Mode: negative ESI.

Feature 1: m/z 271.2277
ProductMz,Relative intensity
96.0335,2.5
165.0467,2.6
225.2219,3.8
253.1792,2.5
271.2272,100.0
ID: Best ion formula, uncertain: C16H31O3-. RT = 1.8 min CE 25.

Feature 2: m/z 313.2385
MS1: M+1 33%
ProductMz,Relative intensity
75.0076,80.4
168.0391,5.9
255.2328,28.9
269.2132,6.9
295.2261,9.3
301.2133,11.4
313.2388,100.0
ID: C18H33O4-; most likely C18H34O4 as [M-H]-. No structure assigned. RT = 1.9 min CE 25.

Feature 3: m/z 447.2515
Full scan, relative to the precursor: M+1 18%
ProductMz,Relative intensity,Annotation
110.9845,1.7,
167.0106,9.7,C4H8O5P-
185.0226,3.2,
279.2329,100.0,C18H31O2-
447.2518,25.0,precursor
ID: [M-H]- of C22H41O7P; a weak lead is CCCCCC=CCC=CCCCCCCCC(=O)OCC(O)COP(=O)(O)OC or something close to it. RT = 1.7 min CE 25.
Candidates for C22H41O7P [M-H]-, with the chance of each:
  CCCCCC=CCC=CCCCCCCCC(=O)OCC(O)COP(=O)(O)OC, p=0.56
  CCCCCC=CCC=CCCCCCCCC(=O)OC(CO)COP(=O)(O)OC (in silico), p=0.06
  none of these, p=0.38

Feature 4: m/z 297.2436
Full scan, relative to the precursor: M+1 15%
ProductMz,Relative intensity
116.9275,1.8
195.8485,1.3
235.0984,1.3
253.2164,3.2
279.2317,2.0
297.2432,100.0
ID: Ion formula C18H33O3-; adduct and structure open. RT = 1.9 min CE 25.

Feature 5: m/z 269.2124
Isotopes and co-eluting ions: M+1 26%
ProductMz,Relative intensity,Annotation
110.9351,1.3,
225.2224,2.0,C15H29O- loss of CO2
269.2121,100.0,precursor
ID: Best ion formula, uncertain: C16H29O3-. RT = 1.9 min CE 25.

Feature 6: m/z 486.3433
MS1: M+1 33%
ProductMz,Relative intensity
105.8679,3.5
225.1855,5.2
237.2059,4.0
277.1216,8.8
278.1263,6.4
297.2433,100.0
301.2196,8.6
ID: Ranked ion formulas (unconfirmed): C26H48NO7- (score 0.64, explains 50%). Top candidate: [M-H]- of C26H49NO7. If C26H48NO7-: main product ions: 297.2433 C18H33O3-, 225.1855 C14H25O2-. RT = 1.9 min CE 25.

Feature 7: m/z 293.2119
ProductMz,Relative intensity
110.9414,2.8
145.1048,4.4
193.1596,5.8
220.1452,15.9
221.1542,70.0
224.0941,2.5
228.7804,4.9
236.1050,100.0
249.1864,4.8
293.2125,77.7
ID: Best ion formula, uncertain: C18H29O3-. A better scan would help confirm this. RT = 1.8 min CE 25.

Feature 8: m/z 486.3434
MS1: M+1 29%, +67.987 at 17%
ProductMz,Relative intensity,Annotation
226.8558,2.1,
255.2330,1.1,
256.2365,2.3,
257.2410,1.0,
297.2433,100.0,C18H33O3-
301.2367,1.6,
ID: Best ion formula, uncertain: C26H48NO7-. RT = 1.8 min CE 25.

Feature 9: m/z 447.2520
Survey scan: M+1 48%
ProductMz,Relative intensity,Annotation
144.8891,3.7,
167.0105,11.9,C4H8O5P-
170.2227,3.0,
214.9303,3.1,
279.2329,100.0,C18H31O2-
301.2424,4.1,
447.2527,28.8,precursor
ID: [M-H]- of C22H41O7P; a weak lead is CCCCCC=CCC=CCCCCCCCC(=O)OCC(O)COP(=O)(O)OC or something close to it. RT = 1.9 min CE 25.
Candidates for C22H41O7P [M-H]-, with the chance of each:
  CCCCCC=CCC=CCCCCCCCC(=O)OCC(O)COP(=O)(O)OC, p=0.59
  none of these, p=0.41

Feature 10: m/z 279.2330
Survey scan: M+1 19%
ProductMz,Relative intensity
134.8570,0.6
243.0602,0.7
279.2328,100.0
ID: Ion formula C18H31O2-; adduct and structure open. Possibly formed in the source. RT = 1.9 min CE 25.

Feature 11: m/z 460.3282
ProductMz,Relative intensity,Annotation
90.8839,3.1,
109.0163,3.9,
271.2276,100.0,C16H31O3-
280.2358,4.1,
ID: C24H46NO7-; most likely C23H45NO5 as [M+HCOO]-. No structure assigned. Likely class: Fatty Acyls. RT = 1.7 min CE 25.

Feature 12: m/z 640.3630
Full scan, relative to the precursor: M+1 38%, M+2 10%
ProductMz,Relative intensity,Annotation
224.0694,3.9,
242.0797,6.5,C7H17NO6P-
281.2469,3.6,
301.2181,6.2,
311.2743,13.2,C23H35-
355.2646,100.0,C24H35O2-
580.3408,64.2,C31H51NO7P- loss of C2H4O2
589.8777,3.7,
640.3643,3.6,precursor
ID: Ion formula C33H55NO9P-; adduct and structure open. RT = 1.9 min CE 25.

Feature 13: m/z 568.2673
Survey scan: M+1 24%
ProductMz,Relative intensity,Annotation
78.9579,6.8,
152.9950,100.0,C3H6O5P-
196.0370,4.1,C5H11NO5P-
282.2507,4.9,
283.2556,9.3,
303.2326,58.2,C20H31O2-
481.2368,25.5,C25H38O7P- loss of C3H5NO2
500.2808,29.2,
508.3315,23.9,
568.2662,9.3,precursor
ID: Probably LPS 22:6, C28H44NO9P, as [M-H]-. RT = 1.8 min CE 25.

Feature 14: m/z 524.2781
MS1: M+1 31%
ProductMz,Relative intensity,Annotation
196.0378,5.0,C5H11NO5P-
214.0482,5.7,C5H13NO6P-
241.2172,17.0,C15H29O2-
283.2429,4.7,C21H31-
284.2465,5.0,
285.2539,10.3,
327.2329,7.9,C22H31O2-
328.2365,8.6,
329.2475,100.0,C22H33O2-
466.2942,15.5,
ID: C27H43NO7P-; most likely C27H44NO7P as [M-H]-. No structure assigned. Likely class: Glycerophospholipids. A better scan would help confirm this. RT = 1.7 min CE 25.

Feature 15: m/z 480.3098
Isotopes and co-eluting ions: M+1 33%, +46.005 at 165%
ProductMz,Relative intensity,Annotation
242.0796,2.4,
255.2327,100.0,C16H31O2-
480.3099,13.5,precursor
ID: C23H47NO7P-; most likely C23H48NO7P as [M-H]-. No structure assigned. RT = 1.8 min CE 25.
Candidates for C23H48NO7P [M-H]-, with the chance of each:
  CCCCCCCCCCCCCCCC(=O)OCC(O)COP(=O)(O)OCCN(C)C, p=0.30
  none of these, p=0.70

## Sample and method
Species: Mus musculus
Instrument: Thermo Q Exactive Plus Orbitrap
Study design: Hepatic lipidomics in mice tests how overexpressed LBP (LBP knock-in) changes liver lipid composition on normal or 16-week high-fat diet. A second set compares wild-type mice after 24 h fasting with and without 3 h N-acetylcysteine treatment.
Material: liver
Method: negative mode, reversed phase C18
Genotype: wild type
Time: 3 h NAC
Treatment: 24 h fasting then N-acetylcysteine
Dataset: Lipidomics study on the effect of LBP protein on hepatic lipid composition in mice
